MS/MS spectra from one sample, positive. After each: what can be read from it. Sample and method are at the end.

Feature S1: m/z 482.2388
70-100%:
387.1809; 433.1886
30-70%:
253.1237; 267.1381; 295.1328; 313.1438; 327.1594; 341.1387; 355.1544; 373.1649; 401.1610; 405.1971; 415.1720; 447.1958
C24H36NO9+; most likely C24H32O9 as [M+NH4]+. No structure assigned. It comes off at 8.8 min.

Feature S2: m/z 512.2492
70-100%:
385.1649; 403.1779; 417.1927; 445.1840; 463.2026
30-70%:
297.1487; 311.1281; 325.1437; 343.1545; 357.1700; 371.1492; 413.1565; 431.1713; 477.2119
Tentative composition C25H38NO10+. It comes off at 8.8 min.

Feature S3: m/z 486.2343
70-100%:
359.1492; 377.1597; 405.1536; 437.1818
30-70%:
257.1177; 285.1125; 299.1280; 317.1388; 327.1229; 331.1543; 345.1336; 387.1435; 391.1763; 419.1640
C23H36NO10+; most likely C23H32O10 as [M+NH4]+. No structure assigned. It comes off at 8.8 min.

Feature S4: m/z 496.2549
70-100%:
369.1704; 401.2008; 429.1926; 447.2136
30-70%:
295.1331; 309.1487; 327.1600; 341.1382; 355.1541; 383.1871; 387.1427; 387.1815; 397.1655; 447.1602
Tentative composition C25H38NO9+. It comes off at 8.9 min.

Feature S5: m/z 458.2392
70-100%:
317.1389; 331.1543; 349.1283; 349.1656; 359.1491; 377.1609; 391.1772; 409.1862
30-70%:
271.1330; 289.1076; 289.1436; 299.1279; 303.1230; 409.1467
Likely calcium adduct ion: CaC17H39N4O6Na+. It comes off at 8.9 min.

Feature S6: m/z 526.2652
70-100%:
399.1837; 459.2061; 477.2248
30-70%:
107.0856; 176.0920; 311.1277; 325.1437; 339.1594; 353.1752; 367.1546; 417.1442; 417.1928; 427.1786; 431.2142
Tentative composition C26H40NO10+. A better scan would help confirm this. It comes off at 8.9 min.

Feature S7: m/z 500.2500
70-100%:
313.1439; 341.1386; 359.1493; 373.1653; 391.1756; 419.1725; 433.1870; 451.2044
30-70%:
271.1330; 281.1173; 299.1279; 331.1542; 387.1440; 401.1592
Tentative composition C24H38NO10+. It comes off at 8.9 min.

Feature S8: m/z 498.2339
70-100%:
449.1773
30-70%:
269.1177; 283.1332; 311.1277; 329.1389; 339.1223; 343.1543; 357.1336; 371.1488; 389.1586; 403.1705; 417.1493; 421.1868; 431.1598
Tentative composition C24H36NO10+. It comes off at 8.9 min.

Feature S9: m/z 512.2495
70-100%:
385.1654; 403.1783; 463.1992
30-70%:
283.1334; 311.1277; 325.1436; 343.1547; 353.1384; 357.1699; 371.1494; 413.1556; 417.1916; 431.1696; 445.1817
Tentative composition C25H38NO10+. It comes off at 8.9 min.

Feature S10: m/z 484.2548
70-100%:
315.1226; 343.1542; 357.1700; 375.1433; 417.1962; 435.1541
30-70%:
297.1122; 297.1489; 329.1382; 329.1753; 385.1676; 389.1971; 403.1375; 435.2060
Ion formula C24H38NO9+; adduct and structure open. A better scan would help confirm this. Much of the strong signal is not assigned to this ion. It comes off at 8.9 min.

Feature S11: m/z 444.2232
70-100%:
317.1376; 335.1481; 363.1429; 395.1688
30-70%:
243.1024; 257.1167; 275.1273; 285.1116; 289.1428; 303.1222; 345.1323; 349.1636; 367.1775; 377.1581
C21H34NO9+; most likely C21H30O9 as [M+NH4]+. No structure assigned. It comes off at 9.0 min.

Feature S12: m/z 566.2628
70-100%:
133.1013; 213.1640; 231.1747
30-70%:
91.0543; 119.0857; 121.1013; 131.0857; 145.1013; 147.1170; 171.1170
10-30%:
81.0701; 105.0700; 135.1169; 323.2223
Tentatively the lipid SQMG 16:4 (C25H40O11S, [M+NH4]+). It comes off at 9.0 min.
Peak assignments: 323.2223 C19H31O4+; 231.1747 C16H23O+; 213.1640 C16H21+; 171.1170 C13H15+; 147.1170 C11H15+; 145.1013 C11H13+; 135.1169 C10H15+; 133.1013 C10H13+; 131.0857 C10H11+; 121.1013 C9H13+; 119.0857 C9H11+; 105.0700 C8H9+; 91.0543 C7H7+; 81.0701 C6H9+

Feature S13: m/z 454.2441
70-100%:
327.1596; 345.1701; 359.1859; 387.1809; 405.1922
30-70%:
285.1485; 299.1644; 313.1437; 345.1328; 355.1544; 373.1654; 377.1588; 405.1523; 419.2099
C23H36NO8+; most likely C23H32O8 as [M+NH4]+. No structure assigned. It comes off at 9.0 min.

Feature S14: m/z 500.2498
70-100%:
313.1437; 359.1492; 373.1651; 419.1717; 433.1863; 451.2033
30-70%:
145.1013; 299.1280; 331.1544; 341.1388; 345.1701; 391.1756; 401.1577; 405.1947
C24H38NO10+; most likely C24H34O10 as [M+NH4]+. No structure assigned. It comes off at 9.0 min.

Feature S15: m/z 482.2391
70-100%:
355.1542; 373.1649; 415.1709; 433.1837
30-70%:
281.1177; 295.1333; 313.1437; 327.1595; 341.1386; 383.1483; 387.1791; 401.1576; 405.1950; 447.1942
C24H36NO9+; most likely C24H32O9 as [M+NH4]+. No structure assigned. It comes off at 9.0 min.

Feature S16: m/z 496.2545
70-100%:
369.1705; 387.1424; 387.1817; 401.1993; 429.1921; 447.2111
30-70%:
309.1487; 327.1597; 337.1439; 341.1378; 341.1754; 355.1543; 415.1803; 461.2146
Ion formula C25H38NO9+; adduct and structure open. It comes off at 9.0 min.

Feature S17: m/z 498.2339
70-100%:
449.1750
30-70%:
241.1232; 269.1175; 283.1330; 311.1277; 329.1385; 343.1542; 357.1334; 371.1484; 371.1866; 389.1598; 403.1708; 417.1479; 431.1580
Tentative composition C24H36NO10+. It comes off at 9.0 min.

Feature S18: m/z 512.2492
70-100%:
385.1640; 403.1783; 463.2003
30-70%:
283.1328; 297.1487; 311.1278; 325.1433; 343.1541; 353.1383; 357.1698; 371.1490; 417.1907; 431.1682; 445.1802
Ion formula C25H38NO10+; adduct and structure open. A better scan would help confirm this. It comes off at 9.0 min.

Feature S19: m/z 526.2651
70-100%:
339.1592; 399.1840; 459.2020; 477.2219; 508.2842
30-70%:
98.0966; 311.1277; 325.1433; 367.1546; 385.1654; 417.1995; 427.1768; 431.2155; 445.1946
Ion formula C26H40NO10+; adduct and structure open. A better scan would help confirm this. It comes off at 9.0 min.

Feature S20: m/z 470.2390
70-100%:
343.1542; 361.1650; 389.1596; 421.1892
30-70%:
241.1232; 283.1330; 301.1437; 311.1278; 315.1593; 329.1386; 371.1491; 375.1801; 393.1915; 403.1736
C23H36NO9+; most likely C23H32O9 as [M+NH4]+. No structure assigned. It comes off at 9.1 min.
Peak assignments: 393.1915 C21H29O7+ (C2H7NO2 lost); 389.1596 C21H25O7+ (C2H11NO2 lost); 375.1801 C21H27O6+ (C2H9NO3 lost); 371.1491 C21H23O6+ (C2H13NO3 lost); 361.1650 C20H25O6+; 343.1542 C20H23O5+; 241.1232 C16H17O2+

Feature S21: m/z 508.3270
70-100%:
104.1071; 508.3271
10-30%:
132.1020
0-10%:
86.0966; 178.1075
[M+H]+ of C28H45NO7; probably CCC=CCC=CCC=CCC=CCC=CCC(=O)OCC(O)COC(OCC[N+](C)(C)C)C(=O)[O-] or a near isomer. It comes off at 9.1 min.
Peak assignments: 508.3271 precursor; 178.1075 C7H16NO4+; 132.1020 C6H14NO2+; 104.1071 C5H14NO+
Structure candidates for C28H45NO7 [M+H]+, most likely first: 70% CCC=CCC=CCC=CCC=CCC=CCC(=O)OCC(O)COC(OCC[N+](C)(C)C)C(=O)[O-]; 30% other

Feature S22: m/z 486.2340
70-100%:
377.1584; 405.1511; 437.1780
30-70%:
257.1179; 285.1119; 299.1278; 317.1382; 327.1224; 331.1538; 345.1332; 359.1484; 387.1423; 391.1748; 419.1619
C23H36NO10+; most likely C23H32O10 as [M+NH4]+. No structure assigned. It comes off at 9.2 min.

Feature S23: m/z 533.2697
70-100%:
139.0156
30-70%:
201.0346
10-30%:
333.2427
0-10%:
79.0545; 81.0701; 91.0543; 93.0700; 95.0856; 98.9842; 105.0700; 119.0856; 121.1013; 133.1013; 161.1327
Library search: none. Formula candidates: C26H46O7PS+ (100% of fragment height). Low-mass fragments fit 161.1327 C12H17+, 133.1013 C10H13+, 121.1013 C9H13+, 119.0856 C9H11+, 105.0700 C8H9+, 95.0856 C7H11+, 93.0700 C7H9+, 91.0543 C7H7+, 81.0701 C6H9+, 79.0545 C6H7+. It comes off at 9.2 min.

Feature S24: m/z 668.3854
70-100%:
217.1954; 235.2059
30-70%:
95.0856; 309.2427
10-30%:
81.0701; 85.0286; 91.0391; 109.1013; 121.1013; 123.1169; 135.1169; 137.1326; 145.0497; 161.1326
Tentative composition C31H58NO14+. It comes off at 9.3 min.
Peak assignments: 309.2427 C19H33O3+; 235.2059 C16H27O+; 217.1954 C16H25+; 161.1326 C12H17+; 145.0497 C6H9O4+; 137.1326 C10H17+; 135.1169 C10H15+; 123.1169 C9H15+; 121.1013 C9H13+; 109.1013 C8H13+; 95.0856 C7H11+; 91.0391 C3H7O3+; 85.0286 C4H5O2+; 81.0701 C6H9+

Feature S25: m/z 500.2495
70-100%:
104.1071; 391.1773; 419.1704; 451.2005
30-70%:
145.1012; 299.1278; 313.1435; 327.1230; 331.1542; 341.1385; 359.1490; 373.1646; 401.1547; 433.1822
Tentative composition C24H38NO10+. It comes off at 9.3 min.
Peak assignments: 419.1704 C22H27O8+ (C2H11NO2 lost); 373.1646 C21H25O6+; 145.1012 C11H13+

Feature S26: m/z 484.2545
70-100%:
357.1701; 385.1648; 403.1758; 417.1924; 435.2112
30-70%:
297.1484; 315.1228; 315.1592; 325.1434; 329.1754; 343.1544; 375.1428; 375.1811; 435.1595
Ion formula C24H38NO9+; adduct and structure open. A better scan would help confirm this. Much of the strong signal is not assigned to this ion. It comes off at 9.3 min.

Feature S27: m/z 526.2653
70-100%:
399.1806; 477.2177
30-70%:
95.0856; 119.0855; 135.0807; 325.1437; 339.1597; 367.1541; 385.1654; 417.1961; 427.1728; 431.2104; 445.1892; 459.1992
C26H40NO10+; most likely C26H36O10 as [M+NH4]+. No structure assigned. It comes off at 9.3 min.
Peak assignments: 399.1806 C23H27O6+; 135.0807 C9H11O+; 119.0855 C9H11+; 95.0856 C7H11+

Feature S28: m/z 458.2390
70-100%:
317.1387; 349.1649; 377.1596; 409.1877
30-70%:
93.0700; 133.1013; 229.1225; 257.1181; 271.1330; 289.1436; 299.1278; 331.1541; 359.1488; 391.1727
C22H36NO9+; most likely C22H32O9 as [M+NH4]+. No structure assigned. It comes off at 9.3 min.
Peak assignments: 377.1596 C20H25O7+ (C2H11NO2 lost); 359.1488 C20H23O6+ (C2H13NO3 lost); 349.1649 C19H25O6+; 331.1541 C19H23O5+; 229.1225 C15H17O2+; 133.1013 C10H13+; 93.0700 C7H9+

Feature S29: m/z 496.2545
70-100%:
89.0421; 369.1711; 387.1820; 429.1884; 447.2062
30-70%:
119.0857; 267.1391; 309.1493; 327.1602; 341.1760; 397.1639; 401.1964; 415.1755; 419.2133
C25H38NO9+; most likely C25H34O9 as [M+NH4]+. No structure assigned. It comes off at 9.3 min.

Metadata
Source given for the study: Ocean Environmental Samples
MS platform: Q Exactive
Method: Q Exactive
Setting: ocean, CCE P2107 cruise
Data set: 220420 CCEP2107JA EnvMetabOrbi
Tags: Ocean
Accession: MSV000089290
